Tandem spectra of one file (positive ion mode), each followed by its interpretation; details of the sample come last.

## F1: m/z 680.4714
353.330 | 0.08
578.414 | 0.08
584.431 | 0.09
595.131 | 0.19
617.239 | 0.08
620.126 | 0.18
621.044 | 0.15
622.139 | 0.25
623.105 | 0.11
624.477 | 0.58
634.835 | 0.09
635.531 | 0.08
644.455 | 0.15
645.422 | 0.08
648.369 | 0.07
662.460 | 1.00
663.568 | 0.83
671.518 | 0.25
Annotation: Best ion formula, uncertain: C38H66NO9+. Observed at 5353 s.

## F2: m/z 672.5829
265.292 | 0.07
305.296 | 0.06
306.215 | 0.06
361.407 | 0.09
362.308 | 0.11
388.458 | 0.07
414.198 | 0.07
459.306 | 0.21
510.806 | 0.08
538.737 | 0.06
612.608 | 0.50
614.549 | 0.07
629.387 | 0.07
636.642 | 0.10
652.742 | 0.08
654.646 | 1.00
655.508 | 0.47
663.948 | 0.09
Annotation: Likely inorganic or metal-containing ion. Estimated probability 0.65. Observed at 3817 s.

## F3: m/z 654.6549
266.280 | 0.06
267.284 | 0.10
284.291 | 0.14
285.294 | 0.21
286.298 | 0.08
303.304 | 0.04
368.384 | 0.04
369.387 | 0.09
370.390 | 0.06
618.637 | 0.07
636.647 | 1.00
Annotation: Losses from the precursor: H2O to 636.647. Tentative formulas, best first: C45H84NO+ 0.42. Observed at 3966 s.

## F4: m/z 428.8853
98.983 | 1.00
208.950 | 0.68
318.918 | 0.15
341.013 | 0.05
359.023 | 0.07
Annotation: Likely inorganic or metal-containing ion. Estimated probability 0.80. Observed at 5113 s.

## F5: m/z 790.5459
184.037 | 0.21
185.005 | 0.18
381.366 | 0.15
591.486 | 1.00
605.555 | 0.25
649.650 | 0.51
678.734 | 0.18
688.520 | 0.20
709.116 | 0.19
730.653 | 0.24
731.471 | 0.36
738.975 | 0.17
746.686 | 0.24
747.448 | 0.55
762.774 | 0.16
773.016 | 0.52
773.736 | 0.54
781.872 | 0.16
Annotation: Losses from the precursor: C3H9N to 731.471. Observed at 5269 s.

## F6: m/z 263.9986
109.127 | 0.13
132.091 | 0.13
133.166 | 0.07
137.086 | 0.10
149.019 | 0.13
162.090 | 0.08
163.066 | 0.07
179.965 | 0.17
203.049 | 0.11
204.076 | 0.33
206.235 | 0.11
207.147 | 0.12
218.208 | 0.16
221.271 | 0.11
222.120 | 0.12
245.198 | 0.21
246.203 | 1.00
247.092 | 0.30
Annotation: Likely inorganic or metal-containing ion. A better scan would help confirm this. Estimated probability 0.78. Observed at 5311 s.

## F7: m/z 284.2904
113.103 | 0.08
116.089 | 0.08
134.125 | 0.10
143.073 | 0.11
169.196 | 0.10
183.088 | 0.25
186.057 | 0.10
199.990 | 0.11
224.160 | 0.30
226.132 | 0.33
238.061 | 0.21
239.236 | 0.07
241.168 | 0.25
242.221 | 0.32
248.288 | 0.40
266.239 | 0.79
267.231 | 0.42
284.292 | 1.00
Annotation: Not annotated. Observed at 5268 s.

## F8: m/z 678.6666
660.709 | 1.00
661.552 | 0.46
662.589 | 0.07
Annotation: Likely inorganic or metal-containing ion. Estimated probability 0.65. Observed at 4028 s.

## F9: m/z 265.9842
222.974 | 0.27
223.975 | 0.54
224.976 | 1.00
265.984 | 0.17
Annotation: Likely inorganic or metal-containing ion. Estimated probability 0.80. Observed at 5317 s.

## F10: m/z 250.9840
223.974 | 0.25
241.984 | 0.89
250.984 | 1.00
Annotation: Likely inorganic or metal-containing ion. Estimated probability 0.80. Observed at 5263 s.

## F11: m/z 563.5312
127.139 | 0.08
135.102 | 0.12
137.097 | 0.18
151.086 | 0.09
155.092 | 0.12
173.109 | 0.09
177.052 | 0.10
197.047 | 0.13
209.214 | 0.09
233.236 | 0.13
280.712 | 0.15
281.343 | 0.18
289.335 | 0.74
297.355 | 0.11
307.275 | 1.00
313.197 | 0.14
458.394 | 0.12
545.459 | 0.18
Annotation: Small ions: 137.097 C9H13O+, 135.102 C6H15O3+. Observed at 4154 s.

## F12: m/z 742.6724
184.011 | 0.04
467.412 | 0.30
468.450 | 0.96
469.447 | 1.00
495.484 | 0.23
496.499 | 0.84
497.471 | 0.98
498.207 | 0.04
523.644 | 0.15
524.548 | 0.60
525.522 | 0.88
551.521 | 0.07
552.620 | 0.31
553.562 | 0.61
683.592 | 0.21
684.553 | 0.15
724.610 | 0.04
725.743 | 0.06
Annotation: Best ion formula, uncertain: C48H88NO4+. Estimated probability 0.52. Observed at 4110 s.
Assigned peaks: 467.412 C32H53NO+•; 496.499 C36H64+•; 497.471 C35H61O+; 525.522 C34H69O3+; 551.521 C39H67O+

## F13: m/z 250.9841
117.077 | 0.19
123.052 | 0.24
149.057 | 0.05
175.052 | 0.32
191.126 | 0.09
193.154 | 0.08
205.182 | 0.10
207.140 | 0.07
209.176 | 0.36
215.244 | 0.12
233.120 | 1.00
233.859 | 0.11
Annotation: Likely inorganic or metal-containing ion. A better scan would help confirm this. Estimated probability 0.78. Observed at 4785 s.

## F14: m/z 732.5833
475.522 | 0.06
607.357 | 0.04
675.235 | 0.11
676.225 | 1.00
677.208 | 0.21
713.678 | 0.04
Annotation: Best ion formula, uncertain: C41H81NO7P+. The selected precursor is its M+2 isotope peak. Observed at 3789 s.

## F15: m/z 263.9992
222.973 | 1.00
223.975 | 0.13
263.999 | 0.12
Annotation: Likely inorganic or metal-containing ion. Estimated probability 0.80. Observed at 5133 s.

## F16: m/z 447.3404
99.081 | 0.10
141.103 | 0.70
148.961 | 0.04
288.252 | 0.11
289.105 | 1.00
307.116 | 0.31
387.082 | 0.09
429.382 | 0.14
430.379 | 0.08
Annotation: Small ions: 141.103 C7H13N2O+, 99.081 C6H11O+. Observed at 4757 s.

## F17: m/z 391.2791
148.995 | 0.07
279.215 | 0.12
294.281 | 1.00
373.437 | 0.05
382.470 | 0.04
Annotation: Tentative formulas, best first: C23H39N2OS+ 0.20. Observed at 3837 s.

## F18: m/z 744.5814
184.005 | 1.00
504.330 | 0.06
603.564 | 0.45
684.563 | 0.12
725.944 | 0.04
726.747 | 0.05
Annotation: Losses from the precursor: C2H4O2 to 684.563, C2H8NO4P to 603.564. Observed at 3904 s.

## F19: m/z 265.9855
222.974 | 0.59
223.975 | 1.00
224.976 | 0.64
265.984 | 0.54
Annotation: Likely inorganic or metal-containing ion. Estimated probability 0.80. Observed at 5176 s.

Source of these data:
Species: Homo sapiens
Instrument: LTQ Orbitrap Velos
Study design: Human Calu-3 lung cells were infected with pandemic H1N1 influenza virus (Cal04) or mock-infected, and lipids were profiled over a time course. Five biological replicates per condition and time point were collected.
Extract: MPLEx chloroform/methanol, organic phase (lipids)
Method: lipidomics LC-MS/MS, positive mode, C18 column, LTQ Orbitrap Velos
Material: cultured lung cells, lipid extract
Strain: Calu-3
Time: 36 h
Treatment: pandemic H1N1 influenza virus (Cal04)
Title: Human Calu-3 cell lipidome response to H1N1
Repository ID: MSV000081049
